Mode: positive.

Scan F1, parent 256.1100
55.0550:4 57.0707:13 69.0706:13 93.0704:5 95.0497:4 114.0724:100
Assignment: Best ion formula, uncertain: C13H19ClNO2+. The call may need more than this one scan. Some main peaks are unassigned, so the spectrum may be mixed. RT = 210 s

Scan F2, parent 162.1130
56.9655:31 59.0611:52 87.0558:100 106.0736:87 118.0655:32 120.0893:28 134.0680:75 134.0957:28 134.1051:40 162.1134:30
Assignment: The ion is C7H16NO3+. Some main peaks are unassigned, so the spectrum may be mixed. RT = 211 s

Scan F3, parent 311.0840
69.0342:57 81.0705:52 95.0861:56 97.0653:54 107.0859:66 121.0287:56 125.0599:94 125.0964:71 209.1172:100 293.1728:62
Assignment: Low-mass fragments fit 107.0859 C8H11+, 95.0861 C7H11+, 81.0705 C6H9+, 69.0342 C4H5O+. RT = 211 s

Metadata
Source given for the study: chemicals
Mass spectrometer: Q Exactive Plus
Setting: Metal surface
Time: 45 min
Material: cyclobenzaprine
Dose: 0.01 uM
Title: Swabbing Project Massive Documents data
